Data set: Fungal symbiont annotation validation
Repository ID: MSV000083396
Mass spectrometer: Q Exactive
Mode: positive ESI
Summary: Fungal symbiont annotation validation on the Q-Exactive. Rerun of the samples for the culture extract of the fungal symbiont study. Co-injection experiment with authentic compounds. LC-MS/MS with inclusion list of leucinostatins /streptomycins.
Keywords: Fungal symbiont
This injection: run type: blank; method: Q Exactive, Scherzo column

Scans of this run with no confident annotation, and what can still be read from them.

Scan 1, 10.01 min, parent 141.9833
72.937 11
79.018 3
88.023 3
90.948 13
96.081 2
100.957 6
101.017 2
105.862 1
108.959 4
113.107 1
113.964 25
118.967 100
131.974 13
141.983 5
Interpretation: Likely inorganic or metal-containing ion. Estimated probability 0.80.

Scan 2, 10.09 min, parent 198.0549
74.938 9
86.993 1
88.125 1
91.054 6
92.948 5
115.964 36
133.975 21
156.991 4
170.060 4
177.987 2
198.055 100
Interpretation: Precursor loses CO to 170.060.

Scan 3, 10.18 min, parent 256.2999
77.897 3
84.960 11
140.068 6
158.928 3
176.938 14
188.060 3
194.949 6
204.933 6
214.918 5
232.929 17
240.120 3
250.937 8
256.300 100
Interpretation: The ion is C17H38N+.

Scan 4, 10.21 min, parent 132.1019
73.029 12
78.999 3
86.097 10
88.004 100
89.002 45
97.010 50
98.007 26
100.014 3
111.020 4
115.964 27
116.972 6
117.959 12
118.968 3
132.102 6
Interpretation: The ion is C6H14NO2+. Much of the strong signal is not assigned to this ion.

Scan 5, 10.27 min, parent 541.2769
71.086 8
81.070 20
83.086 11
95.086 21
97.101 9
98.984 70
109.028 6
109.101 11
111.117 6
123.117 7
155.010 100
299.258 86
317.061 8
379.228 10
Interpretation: Tentatively the lipid LPI 15:0 (C24H47O12P, [M+H-H2O]+). Estimated probability 0.68.
Annotated peaks: 71.086 = C5H11+; 81.070 = C6H9+; 83.086 = C6H11+; 95.086 = C7H11+; 97.101 = C7H13+; 98.984 = H4O4P+; 109.028 = C6H5O2+; 109.101 = C8H13+; 111.117 = C8H15+; 123.117 = C9H15+; 155.010 = C3H8O5P+; 299.258 = C18H35O3+

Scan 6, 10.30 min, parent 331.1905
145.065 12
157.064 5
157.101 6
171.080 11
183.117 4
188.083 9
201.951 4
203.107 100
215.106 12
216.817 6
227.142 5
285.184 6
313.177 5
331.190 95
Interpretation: Tentatively 15-Hydroxy-7-oxodehydroabietic acid, CC(C)(O)c1ccc2c(c1)C(=O)CC1C(C)(C(=O)O)CCCC21C or a related isomer (C20H26O4, [M+H]+). Estimated probability 0.55.
Annotated peaks: 145.065 = C10H9O+; 157.064 = C11H9O+; 157.101 = C12H13+; 171.080 = C12H11O+; 183.117 = C14H15+; 203.107 = C13H15O2+; 215.106 = C14H15O2+; 227.142 = C16H19O+; 285.184 = C19H25O2+ loss of CH2O2; 331.190 = C20H27O4+ precursor
Ranked candidates for C20H26O4 [M+H]+: 15-Hydroxy-7-oxodehydroabietic acid, CC(C)(O)c1ccc2c(c1)C(=O)CC1C(C)(C(=O)O)CCCC21C (0.39); something else (0.61)

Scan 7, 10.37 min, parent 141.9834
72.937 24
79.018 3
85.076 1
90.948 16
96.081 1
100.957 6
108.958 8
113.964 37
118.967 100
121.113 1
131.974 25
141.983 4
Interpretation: Likely inorganic or metal-containing ion. Estimated probability 0.80.

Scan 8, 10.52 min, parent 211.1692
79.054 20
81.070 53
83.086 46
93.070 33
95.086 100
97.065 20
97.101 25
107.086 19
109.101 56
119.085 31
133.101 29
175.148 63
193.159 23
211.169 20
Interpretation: Likely the lipid FA 13:1;O (C13H24O3, [M+H-H2O]+). Estimated probability 0.72.
Annotated peaks: 79.054 = C6H7+; 81.070 = C6H9+; 83.086 = C6H11+; 93.070 = C7H9+; 95.086 = C7H11+; 97.065 = C6H9O+; 97.101 = C7H13+; 107.086 = C8H11+; 109.101 = C8H13+; 133.101 = C10H13+ loss of C3H10O2; 175.148 = C13H19+ loss of 2 H2O; 193.159 = C13H21O+ loss of H2O; 211.169 = C13H23O2+ precursor

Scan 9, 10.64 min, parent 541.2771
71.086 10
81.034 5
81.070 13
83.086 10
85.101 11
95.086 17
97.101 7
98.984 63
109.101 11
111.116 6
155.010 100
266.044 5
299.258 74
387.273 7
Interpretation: Tentatively the lipid LPI 15:0 (C24H47O12P, [M+H-H2O]+). Estimated probability 0.67.
Annotated peaks: 71.086 = C5H11+; 81.034 = C5H5O+; 81.070 = C6H9+; 83.086 = C6H11+; 85.101 = C6H13+; 95.086 = C7H11+; 97.101 = C7H13+; 98.984 = H4O4P+; 109.101 = C8H13+; 111.116 = C8H15+; 155.010 = C3H8O5P+; 299.258 = C18H35O3+

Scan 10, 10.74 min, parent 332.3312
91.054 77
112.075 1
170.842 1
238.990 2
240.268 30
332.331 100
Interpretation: Tentatively Benzyl-dimethyl-tetradecylammonium, CCCCCCCCCCCCCC[N+](C)(C)Cc1ccccc1 or a related isomer (C23H42N, [M]+). Likely class: Benzene and substituted derivatives. Estimated probability 0.67.
Annotated peaks: 91.054 = C7H7+; 240.268 = C16H34N+ loss of C7H8; 332.331 = C23H42N+ precursor
Ranked candidates: Benzyl-dimethyl-tetradecylammonium, CCCCCCCCCCCCCC[N+](C)(C)Cc1ccccc1 as [M]+ (0.67); N-benzylhexadecan-1-amine, CCCCCCCCCCCCCCCCNCc1ccccc1 as [M+H]+ (0.04); Piptamine(antibiotic), CCCCCCCCCCCCCCCN(C)Cc1ccccc1 as [M+H]+ (0.03); something else (0.26)

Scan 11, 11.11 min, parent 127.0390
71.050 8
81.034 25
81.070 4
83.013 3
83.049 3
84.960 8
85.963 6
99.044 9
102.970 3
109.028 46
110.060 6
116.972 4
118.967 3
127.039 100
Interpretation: Best ion formula, uncertain: C6H7O3+. This spectrum alone may not be enough to confirm it. Estimated probability 0.84.
Annotated peaks: 71.050 = C4H7O+ loss of C2O2; 81.034 = C5H5O+ loss of CH2O2; 83.013 = C4H3O2+ loss of C2H4O; 83.049 = C5H7O+ loss of CO2; 99.044 = C5H7O2+ loss of CO; 109.028 = C6H5O2+ loss of H2O; 127.039 = C6H7O3+ precursor

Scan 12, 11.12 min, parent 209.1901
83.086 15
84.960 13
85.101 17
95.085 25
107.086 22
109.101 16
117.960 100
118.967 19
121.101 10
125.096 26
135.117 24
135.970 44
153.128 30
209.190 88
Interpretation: The ion is C14H25O+. Estimated probability 1.00.
Annotated peaks: 83.086 = C6H11+; 85.101 = C6H13+; 95.085 = C7H11+; 107.086 = C8H11+; 109.101 = C8H13+; 121.101 = C9H13+ loss of C5H12O; 125.096 = C8H13O+ loss of C6H12; 135.117 = C10H15+ loss of C4H10O; 153.128 = C10H17O+ loss of C4H8; 209.190 = C14H25O+ precursor
Ranked candidates for C14H26O2 [M+H-H2O]+: 2,4,7,9-Tetramethyl-5-decyne-4,7-diol, CC(C)CC(C)(O)C#CC(C)(O)CC(C)C (0.30); something else (0.70)

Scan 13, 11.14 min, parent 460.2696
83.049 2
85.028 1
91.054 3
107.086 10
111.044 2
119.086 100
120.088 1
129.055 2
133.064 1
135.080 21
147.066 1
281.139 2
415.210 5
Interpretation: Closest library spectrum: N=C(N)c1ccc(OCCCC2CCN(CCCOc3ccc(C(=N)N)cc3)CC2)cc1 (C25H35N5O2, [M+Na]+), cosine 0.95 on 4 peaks; too weak to name it. Tentative formulas, best first: C26H38NO6+ 0.87. Under C26H38NO6+: fragments: 135.080 C9H11O+, 119.086 C9H11+, 107.086 C8H11+.

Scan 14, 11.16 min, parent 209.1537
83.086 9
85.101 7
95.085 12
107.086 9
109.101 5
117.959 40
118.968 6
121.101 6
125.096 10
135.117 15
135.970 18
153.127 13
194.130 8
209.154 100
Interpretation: C13H21O2+; most likely C13H20O2 as [M+H]+. No structure assigned. Estimated probability 0.87.
Annotated peaks: 83.086 = C6H11+; 85.101 = C6H13+; 95.085 = C7H11+; 107.086 = C8H11+; 109.101 = C8H13+; 121.101 = C9H13+ loss of C4H8O2; 125.096 = C8H13O+ loss of C5H8O; 135.117 = C10H15+ loss of C3H6O2; 153.127 = C10H17O+ loss of C3H4O; 194.130 = C12H18O2+•; 209.154 = C13H21O2+ precursor

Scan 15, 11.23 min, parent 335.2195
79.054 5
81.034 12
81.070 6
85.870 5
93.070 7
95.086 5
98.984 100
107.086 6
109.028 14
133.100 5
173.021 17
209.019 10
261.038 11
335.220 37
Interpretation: Best ion formula, uncertain: C18H32NaO4+. This spectrum alone may not be enough to confirm it. Estimated probability 0.60.
Annotated peaks: 79.054 = C6H7+; 81.034 = C5H5O+; 81.070 = C6H9+; 93.070 = C7H9+; 95.086 = C7H11+; 107.086 = C8H11+; 109.028 = C6H5O2+; 335.220 = C18H32NaO4+ precursor

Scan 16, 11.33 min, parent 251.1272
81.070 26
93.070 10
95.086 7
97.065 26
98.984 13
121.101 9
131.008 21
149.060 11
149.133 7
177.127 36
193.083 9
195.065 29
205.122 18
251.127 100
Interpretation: C14H19O4+; most likely C14H18O4 as [M+H]+. No structure assigned. Estimated probability 0.86.
Annotated peaks: 81.070 = C6H9+; 93.070 = C7H9+; 95.086 = C7H11+; 97.065 = C6H9O+; 121.101 = C9H13+; 149.060 = C9H9O2+; 149.133 = C11H17+; 177.127 = C12H17O+ loss of C2H2O3; 195.065 = C10H11O4+ loss of C4H8; 205.122 = C13H17O2+ loss of CH2O2; 251.127 = C14H19O4+ precursor
Ranked candidates for C14H18O4 [M+H]+: CC1=C(C)C2(C)OC1(C)C1(C)C(=O)OC(=O)C21C (0.08); 3,6-ditert-butylfuro[3,2-b]furan-2,5-dione, CC(C)(C)C1=C2OC(=O)C(C(C)(C)C)=C2OC1=O (0.05); C=CC1(C)COC(=O)C12OC(C(C)CC)=CC2=O (0.03); something else (0.84)

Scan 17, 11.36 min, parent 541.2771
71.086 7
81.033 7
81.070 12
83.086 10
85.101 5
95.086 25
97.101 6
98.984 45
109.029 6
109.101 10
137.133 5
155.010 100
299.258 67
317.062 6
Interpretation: Tentatively the lipid LPI 15:0 (C24H47O12P, [M+H-H2O]+). Estimated probability 0.68.
Annotated peaks: 71.086 = C5H11+; 81.033 = C5H5O+; 81.070 = C6H9+; 83.086 = C6H11+; 85.101 = C6H13+; 95.086 = C7H11+; 97.101 = C7H13+; 98.984 = H4O4P+; 109.029 = C6H5O2+; 109.101 = C8H13+; 137.133 = C10H17+; 155.010 = C3H8O5P+; 299.258 = C18H35O3+

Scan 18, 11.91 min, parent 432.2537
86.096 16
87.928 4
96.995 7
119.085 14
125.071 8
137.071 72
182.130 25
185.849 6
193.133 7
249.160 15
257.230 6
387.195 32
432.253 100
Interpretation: Precursor loses C2H7N to 387.195.

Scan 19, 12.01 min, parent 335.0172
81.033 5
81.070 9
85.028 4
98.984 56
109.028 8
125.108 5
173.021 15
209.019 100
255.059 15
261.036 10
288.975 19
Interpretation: Tentative formulas, best first: C10H12F3KN2O3P+ 0.08. Precursor loses C2H6O to 288.975, SO3 to 255.059.

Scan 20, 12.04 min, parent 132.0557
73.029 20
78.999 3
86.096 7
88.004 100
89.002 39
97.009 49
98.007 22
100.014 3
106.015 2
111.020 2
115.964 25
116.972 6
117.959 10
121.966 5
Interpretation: Unassigned.

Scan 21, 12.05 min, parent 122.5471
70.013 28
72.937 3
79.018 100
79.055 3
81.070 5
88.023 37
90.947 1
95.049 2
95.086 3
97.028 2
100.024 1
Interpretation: Not annotated.

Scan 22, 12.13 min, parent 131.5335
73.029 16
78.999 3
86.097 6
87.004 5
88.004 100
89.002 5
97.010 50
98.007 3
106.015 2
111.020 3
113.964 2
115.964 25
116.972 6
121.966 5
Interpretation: No annotation.

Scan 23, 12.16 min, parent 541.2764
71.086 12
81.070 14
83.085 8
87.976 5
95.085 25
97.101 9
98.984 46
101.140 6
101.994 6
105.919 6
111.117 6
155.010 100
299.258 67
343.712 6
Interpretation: Tentatively the lipid LPI 15:0 (C24H47O12P, [M+H-H2O]+). Estimated probability 0.67.
Annotated peaks: 71.086 = C5H11+; 81.070 = C6H9+; 83.085 = C6H11+; 95.085 = C7H11+; 97.101 = C7H13+; 98.984 = H4O4P+; 111.117 = C8H15+; 155.010 = C3H8O5P+; 299.258 = C18H35O3+

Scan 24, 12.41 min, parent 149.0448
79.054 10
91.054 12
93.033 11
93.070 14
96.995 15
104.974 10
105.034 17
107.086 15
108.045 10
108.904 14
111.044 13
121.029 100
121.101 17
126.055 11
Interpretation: No confident match or formula.

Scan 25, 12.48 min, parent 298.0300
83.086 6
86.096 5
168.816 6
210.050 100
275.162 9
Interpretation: Tentative formulas, best first: C6H14NNaO9P+ 0.13.

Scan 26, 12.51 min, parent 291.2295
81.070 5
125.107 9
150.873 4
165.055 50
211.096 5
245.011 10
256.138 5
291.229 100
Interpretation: The ion is C17H32NaO2+. Another ion of the same compound would help confirm this.

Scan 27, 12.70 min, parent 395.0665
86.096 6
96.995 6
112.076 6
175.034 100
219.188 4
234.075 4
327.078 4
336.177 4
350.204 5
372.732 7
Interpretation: Unassigned.

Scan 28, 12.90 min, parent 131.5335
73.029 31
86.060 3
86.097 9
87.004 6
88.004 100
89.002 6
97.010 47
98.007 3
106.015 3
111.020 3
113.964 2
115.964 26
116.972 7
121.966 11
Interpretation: No confident match or formula.

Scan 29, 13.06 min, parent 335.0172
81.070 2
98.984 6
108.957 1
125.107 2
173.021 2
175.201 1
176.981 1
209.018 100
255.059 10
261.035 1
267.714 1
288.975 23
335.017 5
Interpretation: Precursor loses C2H6O to 288.975, SO3 to 255.059.
